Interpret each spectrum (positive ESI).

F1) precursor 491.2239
69.0702|0.04 [C5H9+]; 81.0700|0.05 [C6H9+]; 93.0700|0.04 [C7H9+]; 95.0857|0.07 [C7H11+]; 105.0337|0.08 [C7H5O+]; 107.0854|0.07 [C8H11+]; 109.1011|0.05 [C8H13+]; 123.0803|0.05 [C8H11O+]; 125.0958|0.06 [C8H13O+]; 149.0597|0.19 [C9H9O2+]
157.0842|0.07 [C6H14NaO3+]; 163.0754|0.09 [C10H11O2+]; 175.0750|0.05 [C11H11O2+]; 261.1095|0.04 [C13H18NaO4+]; 271.1149|0.25 [C11H20NaO6+]; 369.1890|0.11; 375.1423|0.10 [C18H24NaO7+]; 491.2250|1.00 [precursor]
Best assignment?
Likely formula C24H36O9 ([M+Na]+, ion C24H36NaO9+). Class: Benzene and substituted derivatives. Eluted at 3.8 min.

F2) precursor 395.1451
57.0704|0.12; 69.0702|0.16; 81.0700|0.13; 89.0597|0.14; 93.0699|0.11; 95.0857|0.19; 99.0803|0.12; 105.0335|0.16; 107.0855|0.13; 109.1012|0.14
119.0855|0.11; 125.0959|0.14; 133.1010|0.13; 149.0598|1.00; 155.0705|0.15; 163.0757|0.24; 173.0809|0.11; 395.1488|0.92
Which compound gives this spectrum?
By mass alone: 155.0705 C8H11O3+, 133.1010 C10H13+, 119.0855 C9H11+, 109.1012 C8H13+, 107.0855 C8H11+, 95.0857 C7H11+, 93.0699 C7H9+, 89.0597 C4H9O2+, 81.0700 C6H9+, 69.0702 C5H9+, 57.0704 C4H9+. Formula candidates: C18H23N2O8+ (100% of fragment height); C16H28O9P+ (100% of fragment height). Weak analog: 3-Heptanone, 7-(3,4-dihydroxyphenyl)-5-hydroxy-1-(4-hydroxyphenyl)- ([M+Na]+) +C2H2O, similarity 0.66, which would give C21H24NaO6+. Eluted at 3.8 min.

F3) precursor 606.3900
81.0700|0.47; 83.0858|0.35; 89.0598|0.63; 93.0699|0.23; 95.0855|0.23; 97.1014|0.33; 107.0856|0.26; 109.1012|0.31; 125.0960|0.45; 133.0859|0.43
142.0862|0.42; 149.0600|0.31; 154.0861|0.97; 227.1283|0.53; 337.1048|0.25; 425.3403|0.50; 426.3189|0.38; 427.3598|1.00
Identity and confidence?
By mass alone: 109.1012 C8H13+, 107.0856 C8H11+, 97.1014 C7H13+, 95.0855 C7H11+, 93.0699 C7H9+, 89.0598 C4H9O2+, 83.0858 C6H11+, 81.0700 C6H9+. Eluted at 3.8 min.

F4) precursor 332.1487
105.0334|0.11 [C7H5O+]; 149.0595|1.00 [C9H9O2+]; 150.0628|0.10
Which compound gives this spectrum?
[M+NH4]+ of C18H18O5; best candidate, uncertain: Diethylene glycol dibenzoate, O=C(OCCOCCOC(=O)c1ccccc1)c1ccccc1. Class: Benzene and substituted derivatives. Eluted at 3.8 min.
Possible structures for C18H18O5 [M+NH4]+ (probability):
  Diethylene glycol dibenzoate, O=C(OCCOCCOC(=O)c1ccccc1)c1ccccc1 70%
  something else 30%

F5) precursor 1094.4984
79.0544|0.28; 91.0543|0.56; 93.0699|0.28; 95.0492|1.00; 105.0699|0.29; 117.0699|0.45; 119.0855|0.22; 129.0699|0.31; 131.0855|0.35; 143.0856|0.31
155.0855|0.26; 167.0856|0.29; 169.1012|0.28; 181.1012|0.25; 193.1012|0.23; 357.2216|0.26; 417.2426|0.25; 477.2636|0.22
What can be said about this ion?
By mass alone: 169.1012 C13H13+, 155.0855 C12H11+, 143.0856 C11H11+, 131.0855 C10H11+, 129.0699 C10H9+, 119.0855 C9H11+, 117.0699 C9H9+, 105.0699 C8H9+, 93.0699 C7H9+, 91.0543 C7H7+, 79.0544 C6H7+. Eluted at 3.8 min.

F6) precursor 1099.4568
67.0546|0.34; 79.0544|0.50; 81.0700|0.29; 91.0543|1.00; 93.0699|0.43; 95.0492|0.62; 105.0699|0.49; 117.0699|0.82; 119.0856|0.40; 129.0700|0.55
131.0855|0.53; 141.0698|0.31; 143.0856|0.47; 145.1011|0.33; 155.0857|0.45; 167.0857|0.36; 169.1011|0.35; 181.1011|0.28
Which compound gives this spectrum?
By mass alone: 169.1011 C13H13+, 155.0857 C12H11+, 145.1011 C11H13+, 143.0856 C11H11+, 141.0698 C11H9+, 131.0855 C10H11+, 129.0700 C10H9+, 119.0856 C9H11+, 117.0699 C9H9+, 105.0699 C8H9+, 93.0699 C7H9+, 91.0543 C7H7+, 81.0700 C6H9+, 79.0544 C6H7+, 67.0546 C5H7+. Eluted at 3.8 min.

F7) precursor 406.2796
57.0704|0.25 [C4H9+]; 67.0546|0.06 [C5H7+]; 97.1012|0.20 [C7H13+]; 107.0855|0.07 [C8H11+]; 109.1012|0.09 [C8H13+]; 125.0961|0.30 [C8H13O+]; 127.1117|0.20 [C8H15O+]; 145.1223|0.06 [C8H17O2+]; 149.0598|0.10 [C9H9O2+]; 171.1015|0.09 [C9H15O3+]
189.1121|0.31 [C9H17O4+]; 201.1484|1.00 [C11H21O3+]; 202.1518|0.13; 227.1279|0.39; 245.1382|0.46 [C12H21O5+]; 246.1417|0.06; 371.2430|0.23 [C20H35O6+ loss of H2O + NH3]; 372.2466|0.06
What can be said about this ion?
Best ion formula, uncertain: C20H40NO7+. Eluted at 3.8 min.

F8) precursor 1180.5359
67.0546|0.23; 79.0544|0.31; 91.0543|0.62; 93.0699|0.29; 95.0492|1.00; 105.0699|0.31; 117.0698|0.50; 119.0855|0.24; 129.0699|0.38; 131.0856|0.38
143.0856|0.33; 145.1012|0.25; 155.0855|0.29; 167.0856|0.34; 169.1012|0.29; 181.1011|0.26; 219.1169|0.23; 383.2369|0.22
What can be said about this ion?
By mass alone: 169.1012 C13H13+, 155.0855 C12H11+, 145.1012 C11H13+, 143.0856 C11H11+, 131.0856 C10H11+, 129.0699 C10H9+, 119.0855 C9H11+, 117.0698 C9H9+, 105.0699 C8H9+, 93.0699 C7H9+, 91.0543 C7H7+, 79.0544 C6H7+, 67.0546 C5H7+. Eluted at 3.9 min.

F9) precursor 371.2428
55.0547|0.16 [C4H7+]; 57.0704|1.00 [C4H9+]; 67.0546|0.16 [C5H7+]; 81.0701|0.08 [C6H9+]; 83.0857|0.20 [C6H11+]; 93.0699|0.26 [C7H9+]; 97.1012|0.66 [C7H13+]; 107.0856|0.16 [C8H11+]; 109.1012|0.18 [C8H13+]; 111.0805|0.08 [C7H11O+]
125.0961|0.75 [C8H13O+]; 126.0994|0.08; 127.1117|0.46 [C8H15O+]; 135.0804|0.06 [C9H11O+]; 171.1016|0.13 [C9H15O3+]; 189.1121|0.53 [C9H17O4+]; 227.1279|0.20 [C12H19O4+]; 371.2424|0.49 [precursor]
What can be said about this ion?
Best ion formula, uncertain: C20H35O6+. Eluted at 3.9 min.

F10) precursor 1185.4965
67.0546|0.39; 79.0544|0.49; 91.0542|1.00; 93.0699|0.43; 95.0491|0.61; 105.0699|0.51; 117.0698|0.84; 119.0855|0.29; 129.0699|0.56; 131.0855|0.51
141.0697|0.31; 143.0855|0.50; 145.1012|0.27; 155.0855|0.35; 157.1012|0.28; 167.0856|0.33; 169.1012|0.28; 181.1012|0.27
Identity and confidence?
By mass alone: 169.1012 C13H13+, 157.1012 C12H13+, 155.0855 C12H11+, 145.1012 C11H13+, 143.0855 C11H11+, 141.0697 C11H9+, 131.0855 C10H11+, 129.0699 C10H9+, 119.0855 C9H11+, 117.0698 C9H9+, 105.0699 C8H9+, 93.0699 C7H9+, 91.0542 C7H7+, 79.0544 C6H7+, 67.0546 C5H7+. Eluted at 3.9 min.

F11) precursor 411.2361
69.0703|0.06 [C5H9+]; 81.0702|0.06 [C6H9+]; 83.0857|0.03 [C6H11+]; 89.0600|0.05 [C4H9O2+]; 93.0700|0.05 [C7H9+]; 95.0855|0.05 [C7H11+]; 97.1012|0.04 [C7H13+]; 99.0442|0.04 [C5H7O2+]; 107.0854|0.04 [C8H11+]; 123.0806|0.04 [C8H11O+]
125.0957|0.06 [C8H13O+]; 149.0598|0.06 [C9H9O2+]; 163.0752|0.06 [C10H11O2+]; 195.1221|0.05 [C8H19O5+]; 245.0471|0.03; 371.1879|0.12; 389.1978|0.07; 411.2347|1.00 [precursor]
Annotation?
Best ion formula, uncertain: C20H36NaO7+. A better scan would help confirm this. Eluted at 3.9 min.

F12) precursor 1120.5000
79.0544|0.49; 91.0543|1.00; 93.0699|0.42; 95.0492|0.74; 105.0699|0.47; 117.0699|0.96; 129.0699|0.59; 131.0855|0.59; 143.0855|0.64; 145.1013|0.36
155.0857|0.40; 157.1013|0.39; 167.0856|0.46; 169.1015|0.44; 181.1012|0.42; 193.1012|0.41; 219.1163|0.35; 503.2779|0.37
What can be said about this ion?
By mass alone: 169.1015 C13H13+, 157.1013 C12H13+, 155.0857 C12H11+, 145.1013 C11H13+, 143.0855 C11H11+, 131.0855 C10H11+, 129.0699 C10H9+, 117.0699 C9H9+, 105.0699 C8H9+, 93.0699 C7H9+, 91.0543 C7H7+, 79.0544 C6H7+. Eluted at 3.9 min.

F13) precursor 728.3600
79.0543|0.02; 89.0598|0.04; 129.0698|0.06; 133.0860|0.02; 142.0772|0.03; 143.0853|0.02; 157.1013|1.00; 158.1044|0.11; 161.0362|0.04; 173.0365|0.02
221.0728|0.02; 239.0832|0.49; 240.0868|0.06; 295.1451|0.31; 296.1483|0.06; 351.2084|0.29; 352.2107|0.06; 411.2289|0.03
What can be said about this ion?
By mass alone: 157.1013 C12H13+, 129.0698 C10H9+. Eluted at 3.9 min.

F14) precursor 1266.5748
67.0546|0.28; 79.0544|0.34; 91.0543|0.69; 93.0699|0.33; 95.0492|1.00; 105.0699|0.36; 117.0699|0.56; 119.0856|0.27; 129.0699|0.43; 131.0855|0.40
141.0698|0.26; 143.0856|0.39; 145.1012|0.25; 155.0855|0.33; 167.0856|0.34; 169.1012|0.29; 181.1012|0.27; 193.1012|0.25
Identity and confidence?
By mass alone: 169.1012 C13H13+, 155.0855 C12H11+, 145.1012 C11H13+, 143.0856 C11H11+, 141.0698 C11H9+, 131.0855 C10H11+, 129.0699 C10H9+, 119.0856 C9H11+, 117.0699 C9H9+, 105.0699 C8H9+, 93.0699 C7H9+, 91.0543 C7H7+, 79.0544 C6H7+, 67.0546 C5H7+. Eluted at 4.0 min.

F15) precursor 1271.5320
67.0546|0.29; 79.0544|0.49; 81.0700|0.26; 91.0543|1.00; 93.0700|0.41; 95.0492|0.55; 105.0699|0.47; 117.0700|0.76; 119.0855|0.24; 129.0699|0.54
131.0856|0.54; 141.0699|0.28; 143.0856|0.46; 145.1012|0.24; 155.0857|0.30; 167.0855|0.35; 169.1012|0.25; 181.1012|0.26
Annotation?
By mass alone: 169.1012 C13H13+, 155.0857 C12H11+, 145.1012 C11H13+, 143.0856 C11H11+, 141.0699 C11H9+, 131.0856 C10H11+, 129.0699 C10H9+, 119.0855 C9H11+, 117.0700 C9H9+, 105.0699 C8H9+, 93.0700 C7H9+, 91.0543 C7H7+, 81.0700 C6H9+, 79.0544 C6H7+, 67.0546 C5H7+. Eluted at 4.0 min.

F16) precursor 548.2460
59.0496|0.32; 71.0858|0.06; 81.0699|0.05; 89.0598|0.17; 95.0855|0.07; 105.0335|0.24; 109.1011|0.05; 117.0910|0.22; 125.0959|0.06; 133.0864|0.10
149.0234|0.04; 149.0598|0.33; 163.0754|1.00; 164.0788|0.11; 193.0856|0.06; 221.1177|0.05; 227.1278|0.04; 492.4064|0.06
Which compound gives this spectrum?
By mass alone: 133.0864 C6H13O3+, 109.1011 C8H13+, 95.0855 C7H11+, 89.0598 C4H9O2+, 71.0858 C5H11+, 59.0496 C3H7O+. Eluted at 4.0 min.

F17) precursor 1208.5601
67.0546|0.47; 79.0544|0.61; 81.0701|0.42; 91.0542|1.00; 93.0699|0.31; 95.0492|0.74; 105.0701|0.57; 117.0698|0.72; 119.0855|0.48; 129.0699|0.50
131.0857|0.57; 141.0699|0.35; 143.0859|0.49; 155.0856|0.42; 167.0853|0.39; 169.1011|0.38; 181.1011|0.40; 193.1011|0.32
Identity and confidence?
By mass alone: 169.1011 C13H13+, 155.0856 C12H11+, 143.0859 C11H11+, 141.0699 C11H9+, 131.0857 C10H11+, 129.0699 C10H9+, 119.0855 C9H11+, 117.0698 C9H9+, 105.0701 C8H9+, 93.0699 C7H9+, 91.0542 C7H7+, 81.0701 C6H9+, 79.0544 C6H7+, 67.0546 C5H7+. Eluted at 4.0 min.

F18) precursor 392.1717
57.0704|0.10 [C4H9+]; 71.0859|0.11 [C5H11+]; 81.0700|0.02; 89.0598|0.03; 105.0335|0.73 [C7H5O+]; 106.0369|0.06; 121.0285|0.07 [C7H5O2+]; 149.0234|0.65 [C8H5O3+]; 149.0598|0.51 [C9H9O2+]; 150.0269|0.08
150.0631|0.11; 163.0754|1.00 [C10H11O2+]; 164.0788|0.10; 165.0547|0.17 [C9H9O3+]; 166.0579|0.03; 167.0341|0.07 [C8H7O4+]; 195.0652|0.23 [C10H11O4+]; 196.0681|0.02
What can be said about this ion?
Best ion formula, uncertain: C20H26NO7+. Eluted at 4.0 min.

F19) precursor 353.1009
71.0858|0.01; 81.0700|0.02; 95.0855|0.01; 140.9946|0.05; 197.0573|0.03; 233.0784|1.00 [C11H14NaO4+]; 234.0818|0.12; 253.1196|0.01; 353.0998|0.10 [precursor]
Annotation?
Best ion formula, uncertain: C18H18NaO6+. Eluted at 4.0 min.

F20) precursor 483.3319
55.0547|0.13 [C4H7+]; 57.0704|0.13 [C4H9+]; 81.0701|0.14 [C6H9+]; 89.0598|0.16; 95.0855|0.20 [C7H11+]; 97.1011|0.19 [C7H13+]; 123.0803|0.35 [C8H11O+]; 125.0961|0.25 [C8H13O+]; 162.9792|0.13; 180.9896|1.00
235.0365|0.17; 401.3041|0.20 [C26H41O3+ loss of CH6O4]; 429.3002|0.46 [C27H41O4+ loss of 3 H2O]; 430.3030|0.16; 447.3091|0.68 [C27H43O5+ loss of 2 H2O]; 448.3110|0.20; 465.3208|0.44 [C27H45O6+ loss of H2O]; 466.3232|0.16
Annotation?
Best ion formula, uncertain: C27H47O7+. A better scan would help confirm this. Eluted at 4.0 min.

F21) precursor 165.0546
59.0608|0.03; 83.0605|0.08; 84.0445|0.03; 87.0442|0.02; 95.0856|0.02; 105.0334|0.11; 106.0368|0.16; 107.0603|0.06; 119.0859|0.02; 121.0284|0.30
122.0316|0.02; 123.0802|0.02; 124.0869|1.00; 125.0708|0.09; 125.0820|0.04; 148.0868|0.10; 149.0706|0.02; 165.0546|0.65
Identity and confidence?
Best ion formula, uncertain: C9H9O3+. Some main peaks are unassigned, so the spectrum may be mixed. Eluted at 4.0 min.

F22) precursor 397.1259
71.0858|0.04 [C5H11+]; 85.1014|0.04 [C6H13+]; 89.0598|0.05 [C4H9O2+]; 95.0856|0.06 [C7H11+]; 105.0336|0.49 [C7H5O+]; 133.0858|0.05 [C6H13O3+]; 149.0597|0.18 [C9H9O2+]; 150.0632|0.13; 163.0754|0.48 [C10H11O2+]; 164.0789|0.06
199.1321|0.05; 209.1167|0.05 [C12H17O3+]; 231.0628|0.56 [C11H12NaO4+]; 232.0660|0.07; 245.0784|1.00 [C12H14NaO4+]; 246.0817|0.16; 277.1042|0.17 [C13H18NaO5+]; 397.1247|0.04 [precursor]
What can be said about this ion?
Likely formula C20H22O7 ([M+Na]+, ion C20H22NaO7+). Eluted at 4.0 min.

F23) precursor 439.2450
55.0547|0.08 [C4H7+]; 57.0704|0.04 [C4H9+]; 59.0496|0.07 [C3H7O+]; 71.0858|0.03; 89.0598|0.06 [C4H9O2+]; 133.0859|0.03; 134.9839|0.03; 149.0597|0.06 [C9H9O2+]; 152.9948|0.14 [C3H6O5P+]; 162.9791|0.16 [C4H4O5P+]
180.9896|1.00 [C4H6O6P+]; 181.9928|0.04; 199.0000|0.06 [C4H8O7P+]; 235.0366|0.14 [C8H12O6P+]; 237.0521|0.10 [C8H14O6P+]; 255.0629|0.03; 291.0985|0.03; 311.1249|0.05 [C12H24O7P+]
What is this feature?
Likely formula C20H39O8P ([M+H]+, ion C20H40O8P+). Eluted at 4.0 min.
Possible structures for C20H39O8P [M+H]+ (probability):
  CCCCOC(=O)C(CC(=O)OCCCCO)P(=O)(OCCCC)OCCCC (in silico) 12%
  CCCCOC(=O)C(CC(=O)OCC(O)CC)P(=O)(OCCCC)OCCCC (in silico) 3%
  something else 85%

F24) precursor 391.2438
57.0704|0.06 [C4H9+]; 71.0858|0.08 [C5H11+]; 95.0855|0.01; 105.0335|1.00 [C7H5O+]; 149.0234|0.52 [C8H5O3+]; 149.0597|0.91 [C9H9O2+]; 150.0266|0.04; 150.0630|0.12; 163.0753|0.74 [C10H11O2+]; 165.0542|0.02
167.0339|0.06 [C8H7O4+]; 177.0545|0.01; 195.0651|0.37 [C10H11O4+]; 391.2457|0.62 [precursor]
Annotation?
Best ion formula, uncertain: C21H36NaO5+. A better scan would help confirm this. Eluted at 4.0 min.

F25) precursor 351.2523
57.0704|0.69 [C4H9+]; 67.0546|0.47 [C5H7+]; 69.0703|0.42 [C5H9+]; 71.0858|1.00 [C5H11+]; 81.0701|0.58 [C6H9+]; 85.1013|0.60 [C6H13+]; 89.0598|1.00; 93.0700|0.63 [C7H9+]; 95.0855|0.46 [C7H11+]; 99.0804|0.43 [C6H11O+]
107.0856|0.47 [C8H11+]; 133.0860|0.47; 151.1117|0.64 [C10H15O+]; 179.1430|0.44 [C12H19O+]; 195.1225|0.63; 277.2158|0.94 [C18H29O2+ loss of CH7NaO2]; 335.2789|0.65; 351.2527|0.64 [precursor]
What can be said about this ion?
Best ion formula, uncertain: C19H36NaO4+. Eluted at 4.0 min.

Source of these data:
Sample origin: Homo sapiens
Instrument: Q Exactive
Method: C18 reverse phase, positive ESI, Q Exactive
Material: oral cavity swab
Extract: ethanol-water (9:1)
Time: day 1
Tags: SEED, untargeted metabolomics, fecal
